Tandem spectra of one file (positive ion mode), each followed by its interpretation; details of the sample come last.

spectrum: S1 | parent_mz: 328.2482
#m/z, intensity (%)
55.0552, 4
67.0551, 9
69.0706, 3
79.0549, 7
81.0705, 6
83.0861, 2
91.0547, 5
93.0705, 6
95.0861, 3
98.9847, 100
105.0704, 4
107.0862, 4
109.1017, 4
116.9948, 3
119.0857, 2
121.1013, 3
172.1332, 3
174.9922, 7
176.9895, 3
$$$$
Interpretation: Likely formula C18H30O4 ([M+NH4]+, ion C18H34NO4+). Some main peaks are unassigned, so the spectrum may be mixed. Energy setting: 27.5.

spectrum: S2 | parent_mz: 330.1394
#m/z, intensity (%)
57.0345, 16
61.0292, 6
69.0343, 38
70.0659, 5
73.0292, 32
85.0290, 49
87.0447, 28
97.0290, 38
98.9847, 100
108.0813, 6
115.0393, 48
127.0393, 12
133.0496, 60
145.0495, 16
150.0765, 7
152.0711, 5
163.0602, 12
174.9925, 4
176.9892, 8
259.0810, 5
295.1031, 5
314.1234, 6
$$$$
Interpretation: Likely formula C11H20O10 ([M+NH4]+, ion C11H24NO10+). Energy setting: 27.5.
Chance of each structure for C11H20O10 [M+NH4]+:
0.19 OCC1(O)COC(OCC2OC(O)C(O)C(O)C2O)C1O
0.16 OCC1OC(OC2OCC(O)(CO)C2O)C(O)C(O)C1O
0.65 other
Fragment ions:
295.1031: C11H19O9+ loss of H2O + NH3
259.0810: C11H15O7+ loss of H9NO3
163.0602: C6H11O5+ loss of C5H13NO5
152.0711: C8H10NO2+ loss of C3H14O8
150.0765: C5H12NO4+ loss of C6H12O6
145.0495: C6H9O4+ loss of C5H15NO6
133.0496: C5H9O4+ loss of C6H15NO6
127.0393: C6H7O3+
115.0393: C5H7O3+
97.0290: C5H5O2+
87.0447: C4H7O2+
85.0290: C4H5O2+
73.0292: C3H5O2+
69.0343: C4H5O+
61.0292: C2H5O2+
57.0345: C3H5O+

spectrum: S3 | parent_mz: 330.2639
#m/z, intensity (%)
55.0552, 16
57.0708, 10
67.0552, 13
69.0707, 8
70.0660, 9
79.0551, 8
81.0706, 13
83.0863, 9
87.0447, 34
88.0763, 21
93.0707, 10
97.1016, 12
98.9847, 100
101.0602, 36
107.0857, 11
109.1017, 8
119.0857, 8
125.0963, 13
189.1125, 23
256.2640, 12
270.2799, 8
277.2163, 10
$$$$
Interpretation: Ion formula C18H36NO4+; adduct and structure open. Energy setting: 27.5.
Fragment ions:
277.2163: C18H29O2+ loss of 2 H2O + NH3
256.2640: C16H34NO+ loss of C2H2O3
189.1125: C9H17O4+ loss of C9H19N
125.0963: C8H13O+
119.0857: C9H11+
109.1017: C8H13+
107.0857: C8H11+
101.0602: C5H9O2+
97.1016: C7H13+
93.0707: C7H9+
87.0447: C4H7O2+
83.0863: C6H11+
81.0706: C6H9+
79.0551: C6H7+
69.0707: C5H9+
67.0552: C5H7+
57.0708: C4H9+
55.0552: C4H7+

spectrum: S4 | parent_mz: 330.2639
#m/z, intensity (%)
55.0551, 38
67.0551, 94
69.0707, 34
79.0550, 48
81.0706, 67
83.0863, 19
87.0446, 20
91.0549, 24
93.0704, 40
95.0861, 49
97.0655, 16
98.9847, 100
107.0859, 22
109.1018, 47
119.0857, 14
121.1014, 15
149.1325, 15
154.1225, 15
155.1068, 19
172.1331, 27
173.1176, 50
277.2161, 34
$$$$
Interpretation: Ion formula C18H36NO4+; adduct and structure open. Energy setting: 27.5.
Fragment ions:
277.2161: C18H29O2+ loss of 2 H2O + NH3
173.1176: C9H17O3+ loss of C9H19NO
172.1331: C9H18NO2+ loss of C9H18O2
155.1068: C9H15O2+ loss of C9H21NO2
154.1225: C9H16NO+ loss of C9H20O3
149.1325: C11H17+ loss of C7H19NO4
121.1014: C9H13+
119.0857: C9H11+
109.1018: C8H13+
107.0859: C8H11+
97.0655: C6H9O+
95.0861: C7H11+
93.0704: C7H9+
91.0549: C7H7+
87.0446: C4H7O2+
83.0863: C6H11+
81.0706: C6H9+
79.0550: C6H7+
69.0707: C5H9+
67.0551: C5H7+
55.0551: C4H7+

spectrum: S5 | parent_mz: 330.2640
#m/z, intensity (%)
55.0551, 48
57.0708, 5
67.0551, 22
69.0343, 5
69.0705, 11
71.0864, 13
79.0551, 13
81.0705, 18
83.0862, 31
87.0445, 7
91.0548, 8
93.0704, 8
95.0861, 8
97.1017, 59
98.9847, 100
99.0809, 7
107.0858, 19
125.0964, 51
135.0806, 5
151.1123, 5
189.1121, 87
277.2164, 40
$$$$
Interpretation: Likely formula C18H32O4 ([M+NH4]+, ion C18H36NO4+). Energy setting: 27.5.
Fragment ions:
277.2164: C18H29O2+ loss of 2 H2O + NH3
189.1121: C9H17O4+ loss of C9H19N
151.1123: C10H15O+ loss of C8H21NO3
135.0806: C9H11O+ loss of C9H25NO3
125.0964: C8H13O+
107.0858: C8H11+
99.0809: C6H11O+
97.1017: C7H13+
95.0861: C7H11+
93.0704: C7H9+
91.0548: C7H7+
87.0445: C4H7O2+
83.0862: C6H11+
81.0705: C6H9+
79.0551: C6H7+
71.0864: C5H11+
69.0705: C5H9+
69.0343: C4H5O+
67.0551: C5H7+
57.0708: C4H9+
55.0551: C4H7+

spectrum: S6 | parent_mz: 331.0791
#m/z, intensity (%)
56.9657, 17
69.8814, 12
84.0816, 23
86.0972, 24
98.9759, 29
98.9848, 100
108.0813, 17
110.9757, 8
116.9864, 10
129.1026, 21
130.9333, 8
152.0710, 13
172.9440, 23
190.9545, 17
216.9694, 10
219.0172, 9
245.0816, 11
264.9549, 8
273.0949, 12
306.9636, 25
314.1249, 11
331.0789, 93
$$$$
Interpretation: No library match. Formula: undetermined. By mass alone: 152.0710 C8H10NO2+, 129.1026 C6H13N2O+, 108.0813 C7H10N+. Energy setting: 27.5.

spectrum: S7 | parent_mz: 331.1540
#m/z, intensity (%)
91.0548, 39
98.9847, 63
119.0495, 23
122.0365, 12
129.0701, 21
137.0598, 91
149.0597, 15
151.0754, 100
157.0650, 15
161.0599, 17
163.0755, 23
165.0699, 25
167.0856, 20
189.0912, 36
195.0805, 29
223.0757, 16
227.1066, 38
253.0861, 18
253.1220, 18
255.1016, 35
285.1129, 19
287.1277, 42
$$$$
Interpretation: Likely formula C19H22O5 ([M+H]+, ion C19H23O5+). Energy setting: 27.5.
Fragment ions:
287.1277: C17H19O4+ loss of C2H4O
285.1129: C17H17O4+ loss of C2H6O
255.1016: C16H15O3+ loss of C3H8O2
253.1220: C17H17O2+ loss of C2H6O3
253.0861: C16H13O3+ loss of C3H10O2
227.1066: C15H15O2+ loss of C4H8O3
195.0805: C14H11O+ loss of C5H12O4
189.0912: C12H13O2+ loss of C7H10O3
167.0856: C13H11+ loss of C6H12O5
165.0699: C13H9+ loss of C6H14O5
163.0755: C10H11O2+ loss of C9H12O3
161.0599: C10H9O2+ loss of C9H14O3
157.0650: C11H9O+ loss of C8H14O4
151.0754: C9H11O2+ loss of C10H12O3
149.0597: C9H9O2+ loss of C10H14O3
137.0598: C8H9O2+ loss of C11H14O3
129.0701: C10H9+
122.0365: C7H6O2+•
119.0495: C8H7O+
91.0548: C7H7+

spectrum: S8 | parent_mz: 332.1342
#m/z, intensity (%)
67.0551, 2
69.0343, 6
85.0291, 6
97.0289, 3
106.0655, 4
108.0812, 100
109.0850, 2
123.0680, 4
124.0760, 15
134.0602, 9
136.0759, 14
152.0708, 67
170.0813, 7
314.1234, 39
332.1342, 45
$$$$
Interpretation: [M+H]+ of C14H21NO8; a weak lead is Pyridoxine + O-Hex, Cc1ncc(COC2OC(CO)C(O)C(O)C2O)c(CO)c1O or something close to it. Likely class: Pyridines and derivatives. Energy setting: 27.5.
Chance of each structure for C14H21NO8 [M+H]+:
0.24 Pyridoxine + O-Hex, Cc1ncc(COC2OC(CO)C(O)C(O)C2O)c(CO)c1O
0.06 Cc1ncc(COCC2OC(O)C(O)C(O)C2O)c(CO)c1O
0.04 Cc1ncc(COC2(CO)OC(CO)C(O)C2O)c(CO)c1O
0.66 other
Fragment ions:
332.1342: precursor
314.1234: C14H20NO7+ loss of H2O
170.0813: C8H12NO3+ loss of C6H10O5
152.0708: C8H10NO2+ loss of C6H12O6
136.0759: C8H10NO+ loss of C6H12O7
134.0602: C8H8NO+ loss of C6H14O7
124.0760: C7H10NO+
108.0812: C7H10N+
106.0655: C7H8N+
85.0291: C4H5O2+
69.0343: C4H5O+

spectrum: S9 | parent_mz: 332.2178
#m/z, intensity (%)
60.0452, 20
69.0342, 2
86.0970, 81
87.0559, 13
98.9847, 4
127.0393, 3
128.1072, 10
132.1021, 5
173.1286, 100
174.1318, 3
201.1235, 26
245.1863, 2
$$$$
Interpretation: [M+H]+ of C15H29N3O5; a weak lead is Ser-Ile-Leu, CCC(C)C(NC(=O)C(N)CO)C(=O)NC(CC(C)C)C(=O)O or something close to it. Energy setting: 27.5.
Chance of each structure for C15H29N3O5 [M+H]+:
0.16 Ser-Ile-Ile, CCC(C)C(NC(=O)C(NC(=O)C(N)CO)C(C)CC)C(=O)O
0.10 Ser-Ile-Leu, CCC(C)C(NC(=O)C(N)CO)C(=O)NC(CC(C)C)C(=O)O
0.04 Ser-Leu-Leu, CC(C)CC(NC(=O)C(CC(C)C)NC(=O)C(N)CO)C(=O)O
0.04 Ser-Leu-Ile, CCC(C)C(NC(=O)C(CC(C)C)NC(=O)C(N)CO)C(=O)O
0.66 other
Fragment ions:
201.1235: C9H17N2O3+ loss of C6H13NO2
173.1286: C8H17N2O2+ loss of C7H13NO3
132.1021: C6H14NO2+
128.1072: C7H14NO+
87.0559: C3H7N2O+
86.0970: C5H12N+
60.0452: C2H6NO+

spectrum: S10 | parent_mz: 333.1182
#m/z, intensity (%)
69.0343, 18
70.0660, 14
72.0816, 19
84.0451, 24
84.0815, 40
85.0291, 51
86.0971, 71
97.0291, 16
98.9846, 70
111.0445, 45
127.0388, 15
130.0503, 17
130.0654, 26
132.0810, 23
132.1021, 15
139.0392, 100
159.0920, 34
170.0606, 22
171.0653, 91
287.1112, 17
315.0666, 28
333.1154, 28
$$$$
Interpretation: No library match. Formula: undetermined. Precursor loses C6H10O5 to 171.0653. By mass alone: 159.0920 C10H11N2+, 139.0392 C7H7O3+, 132.1021 C6H14NO2+, 132.0810 C9H10N+, 130.0654 C9H8N+, 130.0503 C5H8NO3+, 127.0388 C6H7O3+, 111.0445 C6H7O2+, 97.0291 C5H5O2+, 86.0971 C5H12N+, 85.0291 C4H5O2+, 84.0815 C5H10N+, 84.0451 C4H6NO+. Energy setting: 27.5.

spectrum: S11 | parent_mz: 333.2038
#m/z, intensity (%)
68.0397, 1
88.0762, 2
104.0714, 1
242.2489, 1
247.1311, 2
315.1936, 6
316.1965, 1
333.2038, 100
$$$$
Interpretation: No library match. Formula: undetermined. Precursor loses H2O to 315.1936. By mass alone: 88.0762 C4H10NO+. Energy setting: 27.5.

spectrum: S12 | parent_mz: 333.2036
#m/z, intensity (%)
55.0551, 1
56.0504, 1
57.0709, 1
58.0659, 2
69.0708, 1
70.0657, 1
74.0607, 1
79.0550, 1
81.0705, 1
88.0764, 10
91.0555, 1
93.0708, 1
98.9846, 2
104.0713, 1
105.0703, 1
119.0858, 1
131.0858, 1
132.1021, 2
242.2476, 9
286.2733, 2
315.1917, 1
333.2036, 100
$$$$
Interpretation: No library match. Formula: undetermined. By mass alone: 132.1021 C6H14NO2+, 131.0858 C10H11+, 119.0858 C9H11+, 105.0703 C8H9+, 104.0713 C4H10NO2+, 88.0764 C4H10NO+, 81.0705 C6H9+, 74.0607 C3H8NO+, 70.0657 C4H8N+. Energy setting: 27.5.

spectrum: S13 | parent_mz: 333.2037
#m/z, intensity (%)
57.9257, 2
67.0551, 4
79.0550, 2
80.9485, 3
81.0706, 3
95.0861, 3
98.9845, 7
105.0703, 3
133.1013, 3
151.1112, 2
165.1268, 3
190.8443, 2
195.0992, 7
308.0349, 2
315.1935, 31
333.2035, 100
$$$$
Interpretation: Tentative composition C18H30NaO4+. Energy setting: 27.5.
Fragment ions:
333.2035: precursor
315.1935: C18H28NaO3+ loss of H2O
195.0992: C9H16NaO3+ loss of C9H14O
165.1268: C11H17O+ loss of C7H13NaO3
151.1112: C10H15O+ loss of C8H15NaO3
133.1013: C10H13+
105.0703: C8H9+
95.0861: C7H11+
81.0706: C6H9+
79.0550: C6H7+
67.0551: C5H7+

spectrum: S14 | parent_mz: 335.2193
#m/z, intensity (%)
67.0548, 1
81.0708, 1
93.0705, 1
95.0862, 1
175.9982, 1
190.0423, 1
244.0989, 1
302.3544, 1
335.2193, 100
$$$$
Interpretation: Tentative composition C18H32NaO4+. Energy setting: 27.5.
Fragment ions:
335.2193: precursor
95.0862: C7H11+
93.0705: C7H9+
81.0708: C6H9+
67.0548: C5H7+

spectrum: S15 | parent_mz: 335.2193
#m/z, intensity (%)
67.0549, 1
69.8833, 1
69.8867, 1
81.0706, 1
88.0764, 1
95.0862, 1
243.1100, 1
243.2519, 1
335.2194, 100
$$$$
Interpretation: Tentative composition C18H32NaO4+. This spectrum alone may not be enough to confirm it. Energy setting: 27.5.

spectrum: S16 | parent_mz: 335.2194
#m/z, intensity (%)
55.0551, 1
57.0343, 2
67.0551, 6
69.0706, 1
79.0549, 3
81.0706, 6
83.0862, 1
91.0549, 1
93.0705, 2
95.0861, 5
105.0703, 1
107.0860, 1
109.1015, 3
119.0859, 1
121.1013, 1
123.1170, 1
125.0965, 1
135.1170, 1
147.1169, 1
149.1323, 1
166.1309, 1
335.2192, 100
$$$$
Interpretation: Likely formula C18H32O4 ([M+Na]+, ion C18H32NaO4+). Energy setting: 27.5.
Fragment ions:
335.2192: precursor
149.1323: C11H17+ loss of C7H15NaO4
147.1169: C11H15+ loss of C7H17NaO4
135.1170: C10H15+
125.0965: C8H13O+
123.1170: C9H15+
121.1013: C9H13+
119.0859: C9H11+
109.1015: C8H13+
107.0860: C8H11+
105.0703: C8H9+
95.0861: C7H11+
93.0705: C7H9+
91.0549: C7H7+
83.0862: C6H11+
81.0706: C6H9+
79.0549: C6H7+
69.0706: C5H9+
67.0551: C5H7+
57.0343: C3H5O+
55.0551: C4H7+

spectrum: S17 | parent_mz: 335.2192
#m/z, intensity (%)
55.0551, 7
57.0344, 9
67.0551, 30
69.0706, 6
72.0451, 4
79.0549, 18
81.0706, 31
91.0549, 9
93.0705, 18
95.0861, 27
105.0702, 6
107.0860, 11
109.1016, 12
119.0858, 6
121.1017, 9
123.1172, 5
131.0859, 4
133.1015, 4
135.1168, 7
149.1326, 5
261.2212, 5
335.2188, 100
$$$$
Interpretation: Likely formula C18H32O4 ([M+Na]+, ion C18H32NaO4+). Energy setting: 27.5.
Fragment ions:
335.2188: precursor
261.2212: C18H29O+ loss of H3NaO3
149.1326: C11H17+ loss of C7H15NaO4
135.1168: C10H15+
133.1015: C10H13+
131.0859: C10H11+
123.1172: C9H15+
121.1017: C9H13+
119.0858: C9H11+
109.1016: C8H13+
107.0860: C8H11+
105.0702: C8H9+
95.0861: C7H11+
93.0705: C7H9+
91.0549: C7H7+
81.0706: C6H9+
79.0549: C6H7+
69.0706: C5H9+
67.0551: C5H7+
57.0344: C3H5O+
55.0551: C4H7+

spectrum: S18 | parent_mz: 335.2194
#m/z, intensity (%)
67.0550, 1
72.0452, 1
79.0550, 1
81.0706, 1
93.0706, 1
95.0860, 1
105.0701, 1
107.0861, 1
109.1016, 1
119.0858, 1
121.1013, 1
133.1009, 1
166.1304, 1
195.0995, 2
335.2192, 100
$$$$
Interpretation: Tentative composition C18H32NaO4+. Energy setting: 27.5.
Fragment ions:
335.2192: precursor
195.0995: C9H16NaO3+ loss of C9H16O
133.1009: C10H13+
121.1013: C9H13+
119.0858: C9H11+
109.1016: C8H13+
107.0861: C8H11+
105.0701: C8H9+
95.0860: C7H11+
93.0706: C7H9+
81.0706: C6H9+
79.0550: C6H7+
67.0550: C5H7+

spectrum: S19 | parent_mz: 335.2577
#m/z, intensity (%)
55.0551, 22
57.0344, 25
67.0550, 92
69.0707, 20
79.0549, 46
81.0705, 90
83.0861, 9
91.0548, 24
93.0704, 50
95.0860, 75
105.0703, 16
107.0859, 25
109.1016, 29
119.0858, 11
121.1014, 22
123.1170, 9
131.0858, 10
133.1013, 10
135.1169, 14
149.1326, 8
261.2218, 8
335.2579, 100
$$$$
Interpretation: Tentatively the lipid MG 18:3 (C21H36O4, [M+H-H2O]+). Energy setting: 27.5.
Fragment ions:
335.2579: precursor
261.2218: C18H29O+ loss of C3H6O2
149.1326: C11H17+ loss of C10H18O3
135.1169: C10H15+
133.1013: C10H13+
131.0858: C10H11+
123.1170: C9H15+
121.1014: C9H13+
119.0858: C9H11+
109.1016: C8H13+
107.0859: C8H11+
105.0703: C8H9+
95.0860: C7H11+
93.0704: C7H9+
91.0548: C7H7+
83.0861: C6H11+
81.0705: C6H9+
79.0549: C6H7+
69.0707: C5H9+
67.0550: C5H7+
57.0344: C3H5O+
55.0551: C4H7+

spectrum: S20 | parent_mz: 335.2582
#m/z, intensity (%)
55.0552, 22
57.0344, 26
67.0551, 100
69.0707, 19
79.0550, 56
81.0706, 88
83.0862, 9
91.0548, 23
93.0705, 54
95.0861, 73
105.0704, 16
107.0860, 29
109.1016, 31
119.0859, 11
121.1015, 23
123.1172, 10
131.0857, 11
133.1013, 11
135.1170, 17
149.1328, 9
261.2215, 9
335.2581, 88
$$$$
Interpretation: Tentatively the lipid MG 18:3 (C21H36O4, [M+H-H2O]+). Energy setting: 27.5.
Fragment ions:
335.2581: precursor
261.2215: C18H29O+ loss of C3H6O2
149.1328: C11H17+ loss of C10H18O3
135.1170: C10H15+
133.1013: C10H13+
131.0857: C10H11+
123.1172: C9H15+
121.1015: C9H13+
119.0859: C9H11+
109.1016: C8H13+
107.0860: C8H11+
105.0704: C8H9+
95.0861: C7H11+
93.0705: C7H9+
91.0548: C7H7+
83.0862: C6H11+
81.0706: C6H9+
79.0550: C6H7+
69.0707: C5H9+
67.0551: C5H7+
57.0344: C3H5O+
55.0552: C4H7+

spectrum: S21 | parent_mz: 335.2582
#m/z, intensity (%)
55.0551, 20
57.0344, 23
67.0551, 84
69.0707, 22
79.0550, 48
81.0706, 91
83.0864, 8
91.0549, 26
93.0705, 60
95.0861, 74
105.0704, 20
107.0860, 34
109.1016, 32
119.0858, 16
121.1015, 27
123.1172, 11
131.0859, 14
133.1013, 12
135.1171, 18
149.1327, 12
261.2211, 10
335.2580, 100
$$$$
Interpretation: Tentatively the lipid MG 18:3 (C21H36O4, [M+H-H2O]+). Energy setting: 27.5.
Fragment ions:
335.2580: precursor
261.2211: C18H29O+ loss of C3H6O2
149.1327: C11H17+ loss of C10H18O3
135.1171: C10H15+
133.1013: C10H13+
131.0859: C10H11+
123.1172: C9H15+
121.1015: C9H13+
119.0858: C9H11+
109.1016: C8H13+
107.0860: C8H11+
105.0704: C8H9+
95.0861: C7H11+
93.0705: C7H9+
91.0549: C7H7+
83.0864: C6H11+
81.0706: C6H9+
79.0550: C6H7+
69.0707: C5H9+
67.0551: C5H7+
57.0344: C3H5O+
55.0551: C4H7+

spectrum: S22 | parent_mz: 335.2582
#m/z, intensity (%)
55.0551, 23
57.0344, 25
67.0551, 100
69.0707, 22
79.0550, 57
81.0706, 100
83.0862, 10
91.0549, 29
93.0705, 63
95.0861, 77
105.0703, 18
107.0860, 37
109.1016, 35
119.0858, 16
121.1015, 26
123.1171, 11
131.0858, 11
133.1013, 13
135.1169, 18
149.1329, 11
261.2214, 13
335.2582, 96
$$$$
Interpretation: Tentatively the lipid MG 18:3 (C21H36O4, [M+H-H2O]+). Energy setting: 27.5.
Fragment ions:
335.2582: precursor
261.2214: C18H29O+ loss of C3H6O2
149.1329: C11H17+ loss of C10H18O3
135.1169: C10H15+
133.1013: C10H13+
131.0858: C10H11+
123.1171: C9H15+
121.1015: C9H13+
119.0858: C9H11+
109.1016: C8H13+
107.0860: C8H11+
105.0703: C8H9+
95.0861: C7H11+
93.0705: C7H9+
91.0549: C7H7+
83.0862: C6H11+
81.0706: C6H9+
79.0550: C6H7+
69.0707: C5H9+
67.0551: C5H7+
57.0344: C3H5O+
55.0551: C4H7+

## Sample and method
Species named by the depositors: Platycodon grandiflorus
Mass spectrometer: Q Exactive
Project: Reference metabolome of Platycodon grandiflorus, several tissues, redundant spectra removed
